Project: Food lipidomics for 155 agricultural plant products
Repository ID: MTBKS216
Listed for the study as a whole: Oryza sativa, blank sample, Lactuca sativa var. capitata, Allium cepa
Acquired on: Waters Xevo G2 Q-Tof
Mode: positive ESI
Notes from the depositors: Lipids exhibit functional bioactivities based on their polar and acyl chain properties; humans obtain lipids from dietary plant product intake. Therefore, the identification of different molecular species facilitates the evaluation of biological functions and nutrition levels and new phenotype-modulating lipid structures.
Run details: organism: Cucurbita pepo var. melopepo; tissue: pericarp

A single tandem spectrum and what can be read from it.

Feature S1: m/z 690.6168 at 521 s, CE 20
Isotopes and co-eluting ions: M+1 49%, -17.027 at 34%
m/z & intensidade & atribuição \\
107.0821 & 69 &  \\
109.1007 & 132 & C8H13+ \\
121.1005 & 67 & C9H13+ \\
133.1005 & 178 & C10H13+ \\
135.1194 & 63 &  \\
137.1324 & 67 & C10H17+ \\
145.1015 & 84 & C11H13+ \\
146.0931 & 91 &  \\
149.1318 & 68 & C11H17+ \\
159.1158 & 136 & C12H15+ \\
161.1290 & 173 &  \\
173.1334 & 66 & C13H17+ \\
175.1478 & 100 & C13H19+ \\
187.1511 & 69 &  \\
215.1803 & 70 & C16H23+ \\
219.2048 & 73 &  \\
243.2086 & 119 & C18H27+ \\
255.1999 & 137 &  \\
255.2110 & 509 & C19H27+ \\
256.2161 & 111 &  \\
279.2359 & 142 &  \\
297.2529 & 150 &  \\
311.2703 & 68 & C23H35+ \\
312.2716 & 154 & C22H34N+ \\
395.3634 & 1000 & C29H47+ \\
396.3723 & 293 &  \\
575.5040 & 72 &  \\
673.5875 & 111 & C47H77O2+ \\
Annotation: [M+NH4]+ of C47H76O2; a weak lead is SE 29:2/18:3, CCC=CCC=CCC=CCCCCCCCC(=O)OC1CCC2(C)C(=CCC3C2CCC2(C)C(C(C)C=CC(CC)C(C)C)CCC32)C1 or something close to it. Likely class: Steroids and steroid derivatives.
Ranked candidates for C47H76O2 [M+NH4]+: SE 29:2/18:3, CCC=CCC=CCC=CCCCCCCCC(=O)OC1CCC2(C)C(=CCC3C2CCC2(C)C(C(C)C=CC(CC)C(C)C)CCC32)C1 (0.57); CCC=CCC=CCC=CCCCCCCCCC(=O)OC1CCC2(C)C(=CCC3C2CCC2(C)C(C(C)C=CC(C)C(C)C)CCC32)C1 (0.13); none of these (0.30)
